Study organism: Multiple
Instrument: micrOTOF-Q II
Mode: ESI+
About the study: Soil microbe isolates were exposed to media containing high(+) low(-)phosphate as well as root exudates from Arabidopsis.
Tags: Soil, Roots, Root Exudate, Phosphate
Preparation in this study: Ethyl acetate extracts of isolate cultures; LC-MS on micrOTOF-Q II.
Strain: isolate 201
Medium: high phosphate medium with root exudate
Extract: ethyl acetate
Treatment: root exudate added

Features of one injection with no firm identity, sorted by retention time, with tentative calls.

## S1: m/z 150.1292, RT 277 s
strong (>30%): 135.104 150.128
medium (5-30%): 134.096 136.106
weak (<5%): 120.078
Best ion formula, uncertain: C10H16N+. Estimated probability 0.90.
Peaks: m/z 150.128 C10H16N+ (precursor); m/z 134.096 C9H12N+

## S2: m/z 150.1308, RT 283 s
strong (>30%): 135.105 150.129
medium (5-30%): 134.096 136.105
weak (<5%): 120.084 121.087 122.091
Best ion formula, uncertain: C10H16N+. Estimated probability 0.90.
Peaks: m/z 150.129 C10H16N+ (precursor); m/z 134.096 C9H12N+

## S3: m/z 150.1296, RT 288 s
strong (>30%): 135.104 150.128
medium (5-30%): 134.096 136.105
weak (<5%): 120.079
Best ion formula, uncertain: C10H16N+. Estimated probability 0.90.
Peaks: m/z 150.128 C10H16N+ (precursor); m/z 134.096 C9H12N+; m/z 120.079 C8H10N+

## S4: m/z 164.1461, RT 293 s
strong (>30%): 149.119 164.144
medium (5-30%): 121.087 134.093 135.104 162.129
C11H18N+; most likely C11H17N as [M+H]+. No structure assigned. Estimated probability 0.73.

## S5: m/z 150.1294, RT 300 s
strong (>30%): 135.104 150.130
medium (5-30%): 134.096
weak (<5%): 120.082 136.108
Best ion formula, uncertain: C10H16N+. Estimated probability 0.90.
Peaks: m/z 150.130 C10H16N+ (precursor); m/z 134.096 C9H12N+

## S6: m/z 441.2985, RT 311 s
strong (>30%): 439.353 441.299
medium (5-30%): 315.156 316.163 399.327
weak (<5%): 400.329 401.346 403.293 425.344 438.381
Best ion formula, uncertain: C26H42NaO4+.

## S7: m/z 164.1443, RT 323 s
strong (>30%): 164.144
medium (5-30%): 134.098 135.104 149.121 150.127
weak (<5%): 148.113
C11H18N+; most likely C11H17N as [M+H]+. No structure assigned. Estimated probability 0.79.
Peaks: m/z 164.144 C11H18N+ (precursor); m/z 148.113 C10H14N+; m/z 134.098 C9H12N+

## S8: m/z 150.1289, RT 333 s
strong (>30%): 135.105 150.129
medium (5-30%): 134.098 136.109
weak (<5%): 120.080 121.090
Best ion formula, uncertain: C10H16N+. Estimated probability 0.90.
Peaks: m/z 150.129 C10H16N+ (precursor); m/z 134.098 C9H12N+

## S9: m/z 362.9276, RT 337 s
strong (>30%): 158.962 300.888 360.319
Likely inorganic or metal-containing ion. A better scan would help confirm this. Estimated probability 0.74.

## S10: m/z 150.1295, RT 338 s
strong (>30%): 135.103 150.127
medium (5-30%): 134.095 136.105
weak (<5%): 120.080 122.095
Best ion formula, uncertain: C10H16N+. Estimated probability 0.90.
Peaks: m/z 150.127 C10H16N+ (precursor); m/z 134.095 C9H12N+; m/z 120.080 C8H10N+

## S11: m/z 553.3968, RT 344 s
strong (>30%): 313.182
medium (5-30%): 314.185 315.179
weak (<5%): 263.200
Best ion formula, uncertain: C30H58NaO5S+. A better scan would help confirm this. Estimated probability 0.53.
Candidates for C30H58O5S [M+Na]+, with the chance of each: Didodecyl 3,3'-sulphinylbispropionate, CCCCCCCCCCCCOC(=O)CC[S+]([O-])CCC(=O)OCCCCCCCCCCCC, p=17%; other, p=83%

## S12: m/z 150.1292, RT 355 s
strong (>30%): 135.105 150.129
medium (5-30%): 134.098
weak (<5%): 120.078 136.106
Best ion formula, uncertain: C10H16N+. Estimated probability 0.90.
Peaks: m/z 150.129 C10H16N+ (precursor); m/z 134.098 C9H12N+

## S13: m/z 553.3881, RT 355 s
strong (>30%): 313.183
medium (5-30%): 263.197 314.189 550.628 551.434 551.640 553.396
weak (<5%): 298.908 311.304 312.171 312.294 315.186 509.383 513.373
Best ion formula, uncertain: C30H58NaO5S+. Estimated probability 0.71.
Candidates for C30H58O5S [M+Na]+, with the chance of each: Didodecyl 3,3'-sulphinylbispropionate, CCCCCCCCCCCCOC(=O)CC[S+]([O-])CCC(=O)OCCCCCCCCCCCC, p=37%; other, p=63%
Peaks: m/z 553.396 C30H58NaO5S+ (precursor); m/z 263.197 C15H28NaO2+

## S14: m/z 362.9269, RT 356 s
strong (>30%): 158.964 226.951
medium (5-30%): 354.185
Likely inorganic or metal-containing ion. A better scan would help confirm this. Estimated probability 0.71.

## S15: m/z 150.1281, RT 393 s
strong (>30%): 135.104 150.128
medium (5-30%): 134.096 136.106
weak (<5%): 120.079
Best ion formula, uncertain: C10H16N+. Estimated probability 0.90.
Peaks: m/z 150.128 C10H16N+ (precursor); m/z 134.096 C9H12N+; m/z 120.079 C8H10N+

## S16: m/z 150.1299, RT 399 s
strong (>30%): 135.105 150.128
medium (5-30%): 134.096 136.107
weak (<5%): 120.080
Best ion formula, uncertain: C10H16N+. Estimated probability 0.90.
Peaks: m/z 150.128 C10H16N+ (precursor); m/z 134.096 C9H12N+

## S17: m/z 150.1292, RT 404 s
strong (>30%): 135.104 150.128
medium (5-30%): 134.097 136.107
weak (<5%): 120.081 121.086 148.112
Best ion formula, uncertain: C10H16N+. Estimated probability 0.90.
Peaks: m/z 150.128 C10H16N+ (precursor); m/z 134.097 C9H12N+

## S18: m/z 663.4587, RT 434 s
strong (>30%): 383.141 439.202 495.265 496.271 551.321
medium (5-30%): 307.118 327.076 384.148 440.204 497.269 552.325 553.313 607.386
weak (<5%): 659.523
[M+H]+ of C42H63O4P, probably Tris(2,4-di-tert-butylphenyl)phosphate, CC(C)(C)c1ccc(OP(=O)(Oc2ccc(C(C)(C)C)cc2C(C)(C)C)Oc2ccc(C(C)(C)C)cc2C(C)(C)C)c(C(C)(C)C)c1. Estimated probability 0.83.
Candidates for C42H63O4P [M+H]+, with the chance of each: Tris(2,4-di-tert-butylphenyl)phosphate, CC(C)(C)c1ccc(OP(=O)(Oc2ccc(C(C)(C)C)cc2C(C)(C)C)Oc2ccc(C(C)(C)C)cc2C(C)(C)C)c(C(C)(C)C)c1, p=83%; other, p=17%
Peaks: m/z 607.386 C38H56O4P+; m/z 495.265 C30H40O4P+; m/z 439.202 C26H32O4P+; m/z 383.141 C22H24O4P+; m/z 327.076 C18H16O4P+

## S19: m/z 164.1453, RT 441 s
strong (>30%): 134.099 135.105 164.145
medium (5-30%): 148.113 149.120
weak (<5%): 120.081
C11H18N+; most likely C11H17N as [M+H]+. No structure assigned. Estimated probability 0.74.
Peaks: m/z 164.145 C11H18N+ (precursor); m/z 148.113 C10H14N+; m/z 120.081 C8H10N+

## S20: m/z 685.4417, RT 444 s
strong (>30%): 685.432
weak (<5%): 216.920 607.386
Best ion formula, uncertain: C42H63NaO4P+. This ion alone may not settle the call.

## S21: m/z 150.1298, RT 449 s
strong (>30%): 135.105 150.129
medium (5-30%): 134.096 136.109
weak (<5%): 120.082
Best ion formula, uncertain: C10H16N+. Estimated probability 0.90.
Peaks: m/z 150.129 C10H16N+ (precursor); m/z 134.096 C9H12N+

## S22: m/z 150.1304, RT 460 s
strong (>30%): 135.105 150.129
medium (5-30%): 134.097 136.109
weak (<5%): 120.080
Best ion formula, uncertain: C10H16N+. Estimated probability 0.90.
Peaks: m/z 150.129 C10H16N+ (precursor); m/z 134.097 C9H12N+

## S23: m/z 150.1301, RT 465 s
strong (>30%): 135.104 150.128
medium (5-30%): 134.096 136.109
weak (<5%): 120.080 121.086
Best ion formula, uncertain: C10H16N+. Estimated probability 0.90.
Peaks: m/z 150.128 C10H16N+ (precursor); m/z 134.096 C9H12N+

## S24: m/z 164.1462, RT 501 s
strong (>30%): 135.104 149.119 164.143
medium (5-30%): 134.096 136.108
C11H18N+; most likely C11H17N as [M+H]+. No structure assigned. Estimated probability 0.74.
Peaks: m/z 164.143 C11H18N+ (precursor); m/z 134.096 C9H12N+

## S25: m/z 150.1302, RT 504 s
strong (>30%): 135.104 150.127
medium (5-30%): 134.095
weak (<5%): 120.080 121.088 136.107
Best ion formula, uncertain: C10H16N+. Estimated probability 0.90.
Peaks: m/z 150.127 C10H16N+ (precursor); m/z 134.095 C9H12N+
